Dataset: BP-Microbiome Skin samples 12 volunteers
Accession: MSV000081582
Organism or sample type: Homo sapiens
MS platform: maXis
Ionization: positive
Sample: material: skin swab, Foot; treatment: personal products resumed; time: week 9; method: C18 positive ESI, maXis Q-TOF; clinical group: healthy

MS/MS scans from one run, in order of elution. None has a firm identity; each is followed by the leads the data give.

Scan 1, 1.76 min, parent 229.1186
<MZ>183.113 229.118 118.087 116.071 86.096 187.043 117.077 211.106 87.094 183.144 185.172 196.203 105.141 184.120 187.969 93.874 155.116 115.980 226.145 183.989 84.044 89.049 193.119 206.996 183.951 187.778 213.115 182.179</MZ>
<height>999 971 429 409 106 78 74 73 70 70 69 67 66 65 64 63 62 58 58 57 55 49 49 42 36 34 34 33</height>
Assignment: C10H17N2O4+; most likely C10H16N2O4 as [M+H]+. No structure assigned. Likely class: Carboxylic acids and derivatives.
Chance of each structure for C10H16N2O4 [M+H]+: Pyroglutamylvaline, CC(C)C(NC(=O)C1CCC(=O)N1)C(=O)O (0.30) | 3-(3,6-dioxo-5-propan-2-ylpiperazin-2-yl)propanoic acid, CC(C)C1NC(=O)C(CCC(=O)O)NC1=O (0.11) | none of these (0.59)
Peaks: 229.118 = C10H17N2O4+ (precursor) | 211.106 = C10H15N2O3+ (H2O lost) | 183.113 = C9H15N2O2+ (CH2O2 lost) | 118.087 = C5H12NO2+ | 116.071 = C5H10NO2+ | 86.096 = C5H12N+ | 84.044 = C4H6NO+

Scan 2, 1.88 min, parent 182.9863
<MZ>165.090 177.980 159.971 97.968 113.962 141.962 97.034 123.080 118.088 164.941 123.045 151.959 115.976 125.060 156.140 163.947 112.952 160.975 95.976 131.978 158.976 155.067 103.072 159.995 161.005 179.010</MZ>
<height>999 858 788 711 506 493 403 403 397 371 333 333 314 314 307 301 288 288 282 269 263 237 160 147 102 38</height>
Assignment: Reads as inorganic or metal-containing ion. This scan alone may not settle the call.

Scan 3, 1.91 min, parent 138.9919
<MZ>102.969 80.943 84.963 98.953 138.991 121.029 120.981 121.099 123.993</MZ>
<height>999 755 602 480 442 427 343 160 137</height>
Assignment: Reads as inorganic or metal-containing ion.

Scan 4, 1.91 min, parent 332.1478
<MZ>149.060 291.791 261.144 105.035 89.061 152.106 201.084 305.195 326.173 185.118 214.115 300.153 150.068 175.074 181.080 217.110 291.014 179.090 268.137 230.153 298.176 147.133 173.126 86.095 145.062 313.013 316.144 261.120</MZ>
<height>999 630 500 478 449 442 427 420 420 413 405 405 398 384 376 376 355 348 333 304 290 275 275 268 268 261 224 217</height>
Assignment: Best ion formula, uncertain: C18H22NO5+. This scan alone may not settle the call. Some main peaks are unassigned, so the spectrum may be mixed.

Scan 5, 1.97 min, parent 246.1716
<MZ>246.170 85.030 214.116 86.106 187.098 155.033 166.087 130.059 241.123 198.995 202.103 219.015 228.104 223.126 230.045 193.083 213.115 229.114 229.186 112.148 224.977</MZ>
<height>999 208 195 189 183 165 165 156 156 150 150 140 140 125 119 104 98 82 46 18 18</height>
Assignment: Best ion formula, uncertain: C12H24NO4+. This scan alone may not settle the call.

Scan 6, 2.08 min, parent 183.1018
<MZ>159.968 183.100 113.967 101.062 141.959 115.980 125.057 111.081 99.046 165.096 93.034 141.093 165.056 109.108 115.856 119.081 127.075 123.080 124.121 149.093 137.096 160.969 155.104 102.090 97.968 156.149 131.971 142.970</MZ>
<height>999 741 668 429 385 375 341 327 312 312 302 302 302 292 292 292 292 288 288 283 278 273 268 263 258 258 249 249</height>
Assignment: Best ion formula, uncertain: C10H15O3+. Some main peaks are unassigned, so the spectrum may be mixed.

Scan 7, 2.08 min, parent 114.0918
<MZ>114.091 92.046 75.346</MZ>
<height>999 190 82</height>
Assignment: Best ion formula, uncertain: C6H12NO+. This scan alone may not settle the call.

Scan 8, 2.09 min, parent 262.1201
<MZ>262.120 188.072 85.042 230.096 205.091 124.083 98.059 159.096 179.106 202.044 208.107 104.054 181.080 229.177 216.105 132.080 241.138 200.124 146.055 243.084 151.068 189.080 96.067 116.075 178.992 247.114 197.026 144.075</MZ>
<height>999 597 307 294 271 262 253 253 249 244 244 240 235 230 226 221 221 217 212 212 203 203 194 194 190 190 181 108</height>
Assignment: Best ion formula, uncertain: C13H16N3O3+. This scan alone may not settle the call. Some main peaks are unassigned, so the spectrum may be mixed.
